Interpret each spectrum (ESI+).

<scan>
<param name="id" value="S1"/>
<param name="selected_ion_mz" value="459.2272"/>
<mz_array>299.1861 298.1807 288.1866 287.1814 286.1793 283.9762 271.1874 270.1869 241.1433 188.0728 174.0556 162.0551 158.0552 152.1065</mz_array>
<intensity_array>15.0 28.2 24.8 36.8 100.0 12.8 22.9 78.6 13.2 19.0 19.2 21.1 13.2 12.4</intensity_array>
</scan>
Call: Ranked ion formulas (unconfirmed): C20H35N4O6S+ 0.14. RT 7.7 min.

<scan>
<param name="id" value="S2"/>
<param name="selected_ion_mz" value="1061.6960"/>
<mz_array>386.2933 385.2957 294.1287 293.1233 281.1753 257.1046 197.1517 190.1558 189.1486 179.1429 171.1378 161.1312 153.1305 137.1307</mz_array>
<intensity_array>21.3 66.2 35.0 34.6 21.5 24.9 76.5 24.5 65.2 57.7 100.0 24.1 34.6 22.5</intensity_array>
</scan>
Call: Ion formula probably C56H101O18+. Another ion of the same compound would help confirm this. RT 7.9 min.
Annotated peaks: 385.2957: C22H41O5+; 293.1233: C12H21O8+; 281.1753: C16H25O4+; 189.1486: C10H21O3+; 179.1429: C12H19O+; 171.1378: C10H19O2+; 161.1312: C12H17+

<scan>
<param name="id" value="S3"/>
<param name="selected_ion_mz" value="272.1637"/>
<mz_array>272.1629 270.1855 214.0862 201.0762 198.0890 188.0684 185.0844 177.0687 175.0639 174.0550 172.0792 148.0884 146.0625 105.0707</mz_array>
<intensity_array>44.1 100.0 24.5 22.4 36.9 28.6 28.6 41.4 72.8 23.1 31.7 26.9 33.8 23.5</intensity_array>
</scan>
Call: Ion formula probably C17H22NO2+. A better scan would help confirm this. Much of the strong signal is not assigned to this ion. RT 7.9 min.

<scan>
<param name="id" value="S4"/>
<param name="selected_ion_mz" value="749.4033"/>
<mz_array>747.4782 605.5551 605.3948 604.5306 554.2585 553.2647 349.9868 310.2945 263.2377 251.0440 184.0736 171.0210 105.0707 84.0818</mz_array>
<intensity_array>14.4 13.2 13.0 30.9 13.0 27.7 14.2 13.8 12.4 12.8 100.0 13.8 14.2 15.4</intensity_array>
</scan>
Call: Fragments with one fitting formula: 105.0707 C8H9+, 84.0818 C5H10N+. Often a marker: 84.0818 (lysine or pipecolate immonium); isomers are possible. RT 8.1 min.

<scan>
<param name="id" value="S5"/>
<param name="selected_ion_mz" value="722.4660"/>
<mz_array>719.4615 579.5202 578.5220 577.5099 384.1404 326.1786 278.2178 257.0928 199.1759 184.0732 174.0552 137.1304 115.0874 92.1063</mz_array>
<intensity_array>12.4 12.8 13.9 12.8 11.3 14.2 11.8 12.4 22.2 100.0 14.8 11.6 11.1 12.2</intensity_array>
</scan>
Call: Fragments with one fitting formula: 115.0874 C5H11N2O+. RT 8.1 min.

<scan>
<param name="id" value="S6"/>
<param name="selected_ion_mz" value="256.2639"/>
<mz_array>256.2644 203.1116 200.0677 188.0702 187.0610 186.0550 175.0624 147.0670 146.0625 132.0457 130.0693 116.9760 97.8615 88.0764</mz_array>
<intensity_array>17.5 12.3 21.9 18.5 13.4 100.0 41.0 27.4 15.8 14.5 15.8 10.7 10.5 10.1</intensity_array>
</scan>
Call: Ion formula probably C16H34NO+. A better scan would help confirm this. Much of the strong signal is not assigned to this ion. RT 8.3 min.

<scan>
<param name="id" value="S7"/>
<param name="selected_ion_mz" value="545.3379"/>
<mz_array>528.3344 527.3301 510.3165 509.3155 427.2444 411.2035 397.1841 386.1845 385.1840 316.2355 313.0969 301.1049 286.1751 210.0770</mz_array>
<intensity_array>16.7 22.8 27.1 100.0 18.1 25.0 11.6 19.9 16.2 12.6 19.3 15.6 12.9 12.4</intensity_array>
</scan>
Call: Precursor loses H2O to 527.3301, 2 H2O to 509.3155. RT 8.3 min.

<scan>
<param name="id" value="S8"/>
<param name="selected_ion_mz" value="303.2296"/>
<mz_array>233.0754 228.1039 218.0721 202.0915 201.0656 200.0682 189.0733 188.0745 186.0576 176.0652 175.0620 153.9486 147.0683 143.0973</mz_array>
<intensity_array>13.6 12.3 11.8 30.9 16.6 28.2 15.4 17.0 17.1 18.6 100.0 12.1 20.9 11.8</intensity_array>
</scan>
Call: Unassigned. RT 8.5 min.

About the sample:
Organism listed for the study: Homo sapiens
MS platform: maXis
Preparation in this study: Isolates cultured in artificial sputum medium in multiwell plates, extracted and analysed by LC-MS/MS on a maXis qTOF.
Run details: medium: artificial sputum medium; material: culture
Dataset: CF Strains ASM Media
Keywords: Cystic Fibrosis, isolates, pathogen
